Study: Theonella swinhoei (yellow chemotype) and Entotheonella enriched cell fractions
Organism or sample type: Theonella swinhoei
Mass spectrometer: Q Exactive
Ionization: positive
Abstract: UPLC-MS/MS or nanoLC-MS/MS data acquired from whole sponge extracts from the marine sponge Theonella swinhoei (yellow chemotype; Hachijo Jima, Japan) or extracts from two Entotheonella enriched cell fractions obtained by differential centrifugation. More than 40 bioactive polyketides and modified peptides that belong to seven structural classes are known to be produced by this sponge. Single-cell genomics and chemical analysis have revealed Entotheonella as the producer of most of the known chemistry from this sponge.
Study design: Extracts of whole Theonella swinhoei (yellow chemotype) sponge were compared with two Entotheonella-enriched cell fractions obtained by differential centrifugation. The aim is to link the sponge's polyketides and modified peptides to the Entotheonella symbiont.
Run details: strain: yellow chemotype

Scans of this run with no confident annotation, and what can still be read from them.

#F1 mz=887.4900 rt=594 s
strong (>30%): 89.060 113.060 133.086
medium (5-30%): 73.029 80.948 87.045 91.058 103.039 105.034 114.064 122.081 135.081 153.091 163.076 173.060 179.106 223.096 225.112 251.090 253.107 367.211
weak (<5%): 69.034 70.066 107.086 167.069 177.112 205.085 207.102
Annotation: Small ions: 122.081 C4H12NO3+, 103.039 C4H7O3+, 89.060 C4H9O2+, 87.045 C4H7O2+, 73.029 C3H5O2+. No formula scored well. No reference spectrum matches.

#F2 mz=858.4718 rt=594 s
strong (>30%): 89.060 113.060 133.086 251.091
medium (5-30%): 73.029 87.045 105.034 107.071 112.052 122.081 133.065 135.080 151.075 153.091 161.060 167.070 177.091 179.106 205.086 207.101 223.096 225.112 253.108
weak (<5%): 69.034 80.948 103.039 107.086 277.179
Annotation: Small ions: 122.081 C4H12NO3+, 107.071 C4H11O3+, 89.060 C4H9O2+, 87.045 C4H7O2+, 73.029 C3H5O2+. No formula scored well. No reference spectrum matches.

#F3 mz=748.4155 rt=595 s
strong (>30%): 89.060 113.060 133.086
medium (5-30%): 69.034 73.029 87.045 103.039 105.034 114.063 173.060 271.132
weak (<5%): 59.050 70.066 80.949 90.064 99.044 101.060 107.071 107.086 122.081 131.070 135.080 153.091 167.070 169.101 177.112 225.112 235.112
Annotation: Ion formula probably C36H62NO15+. Estimated probability 0.56.
Assigned peaks: 271.132: C17H19O3+ | 167.070: C9H11O3+ | 122.081: C4H12NO3+ | 113.060: C6H9O2+ | 107.086: C8H11+ | 105.034: C7H5O+ | 103.039: C4H7O3+ | 89.060: C4H9O2+ | 87.045: C4H7O2+ | 73.029: C3H5O2+ | 69.034: C4H5O+

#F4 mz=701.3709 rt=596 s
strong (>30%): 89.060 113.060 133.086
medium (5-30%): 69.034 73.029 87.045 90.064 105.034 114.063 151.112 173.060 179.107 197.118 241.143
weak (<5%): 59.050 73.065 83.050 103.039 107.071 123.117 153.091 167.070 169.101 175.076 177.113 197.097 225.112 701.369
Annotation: Small ions: 89.060 C4H9O2+, 87.045 C4H7O2+, 73.029 C3H5O2+. Tentative formulas, best first: C35H57O14+ (93% of fragment height). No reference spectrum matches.

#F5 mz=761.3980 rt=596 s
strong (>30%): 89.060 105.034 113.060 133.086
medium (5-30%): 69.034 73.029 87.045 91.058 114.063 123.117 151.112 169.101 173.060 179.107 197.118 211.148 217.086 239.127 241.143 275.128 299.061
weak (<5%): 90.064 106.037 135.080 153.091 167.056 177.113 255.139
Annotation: Small ions: 89.060 C4H9O2+, 87.045 C4H7O2+, 73.029 C3H5O2+. No formula scored well. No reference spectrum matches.

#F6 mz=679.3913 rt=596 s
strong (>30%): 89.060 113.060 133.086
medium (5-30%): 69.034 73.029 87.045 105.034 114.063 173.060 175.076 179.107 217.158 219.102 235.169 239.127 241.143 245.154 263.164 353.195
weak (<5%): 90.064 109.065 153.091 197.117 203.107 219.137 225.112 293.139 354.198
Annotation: Small ions: 89.060 C4H9O2+, 87.045 C4H7O2+, 73.029 C3H5O2+. Tentative formulas, best first: C33H59O14+ (97% of fragment height). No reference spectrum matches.

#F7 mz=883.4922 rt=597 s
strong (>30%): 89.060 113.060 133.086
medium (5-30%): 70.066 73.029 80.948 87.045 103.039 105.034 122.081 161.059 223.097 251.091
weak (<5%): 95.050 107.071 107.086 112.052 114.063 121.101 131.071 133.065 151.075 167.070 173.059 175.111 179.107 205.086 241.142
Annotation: Small ions: 122.081 C4H12NO3+, 103.039 C4H7O3+, 89.060 C4H9O2+, 87.045 C4H7O2+, 73.029 C3H5O2+, 70.066 C4H8N+. No formula scored well. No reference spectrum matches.

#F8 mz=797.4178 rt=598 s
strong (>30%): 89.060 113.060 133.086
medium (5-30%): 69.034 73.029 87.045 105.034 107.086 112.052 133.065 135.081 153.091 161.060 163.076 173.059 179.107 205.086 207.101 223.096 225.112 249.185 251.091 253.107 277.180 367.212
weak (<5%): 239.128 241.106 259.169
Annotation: Small ions: 89.060 C4H9O2+, 87.045 C4H7O2+, 73.029 C3H5O2+. No formula scored well. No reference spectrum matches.

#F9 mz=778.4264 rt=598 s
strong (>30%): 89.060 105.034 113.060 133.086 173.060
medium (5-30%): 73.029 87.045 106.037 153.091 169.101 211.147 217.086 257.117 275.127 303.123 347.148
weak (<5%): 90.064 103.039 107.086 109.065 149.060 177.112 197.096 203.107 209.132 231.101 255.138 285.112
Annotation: Small ions: 89.060 C4H9O2+, 87.045 C4H7O2+, 73.029 C3H5O2+. No formula scored well. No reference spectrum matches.

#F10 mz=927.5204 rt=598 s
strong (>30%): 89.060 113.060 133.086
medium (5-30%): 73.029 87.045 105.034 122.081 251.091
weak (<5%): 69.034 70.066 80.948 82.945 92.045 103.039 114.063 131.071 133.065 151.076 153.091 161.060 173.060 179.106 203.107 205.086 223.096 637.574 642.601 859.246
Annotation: Small ions: 122.081 C4H12NO3+, 89.060 C4H9O2+, 87.045 C4H7O2+, 73.029 C3H5O2+. No formula scored well. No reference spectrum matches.

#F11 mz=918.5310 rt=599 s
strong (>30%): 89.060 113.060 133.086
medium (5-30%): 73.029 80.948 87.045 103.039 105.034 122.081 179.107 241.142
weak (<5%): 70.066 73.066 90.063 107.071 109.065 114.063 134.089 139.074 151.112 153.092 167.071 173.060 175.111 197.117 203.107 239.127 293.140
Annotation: Small ions: 122.081 C4H12NO3+, 103.039 C4H7O3+, 89.060 C4H9O2+, 87.045 C4H7O2+, 73.029 C3H5O2+. No formula scored well. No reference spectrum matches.

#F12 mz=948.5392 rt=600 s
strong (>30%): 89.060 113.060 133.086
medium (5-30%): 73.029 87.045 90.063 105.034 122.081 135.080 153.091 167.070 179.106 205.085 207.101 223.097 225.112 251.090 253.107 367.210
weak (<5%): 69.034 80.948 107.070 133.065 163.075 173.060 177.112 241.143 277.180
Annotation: Small ions: 122.081 C4H12NO3+, 89.060 C4H9O2+, 87.045 C4H7O2+, 73.029 C3H5O2+. No formula scored well. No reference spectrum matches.

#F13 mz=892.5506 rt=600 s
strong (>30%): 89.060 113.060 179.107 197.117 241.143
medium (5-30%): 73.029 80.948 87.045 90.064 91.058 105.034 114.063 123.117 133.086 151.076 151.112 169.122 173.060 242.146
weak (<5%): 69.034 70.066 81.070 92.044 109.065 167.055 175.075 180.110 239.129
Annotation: Small ions: 89.060 C4H9O2+, 87.045 C4H7O2+, 73.029 C3H5O2+. No formula scored well. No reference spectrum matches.

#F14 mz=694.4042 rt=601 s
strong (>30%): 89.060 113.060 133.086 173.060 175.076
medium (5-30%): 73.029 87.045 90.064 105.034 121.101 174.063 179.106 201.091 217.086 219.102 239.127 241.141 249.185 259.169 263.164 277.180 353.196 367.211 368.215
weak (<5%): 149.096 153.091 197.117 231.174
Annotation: Small ions: 89.060 C4H9O2+, 87.045 C4H7O2+, 73.029 C3H5O2+. No formula scored well. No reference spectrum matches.

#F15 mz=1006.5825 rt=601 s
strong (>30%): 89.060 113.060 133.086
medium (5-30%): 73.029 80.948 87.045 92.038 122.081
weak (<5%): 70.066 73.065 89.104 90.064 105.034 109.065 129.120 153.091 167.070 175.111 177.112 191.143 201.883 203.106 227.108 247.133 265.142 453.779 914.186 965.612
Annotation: Small ions: 122.081 C4H12NO3+, 89.060 C4H9O2+, 87.045 C4H7O2+, 73.029 C3H5O2+. No formula scored well. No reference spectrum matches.
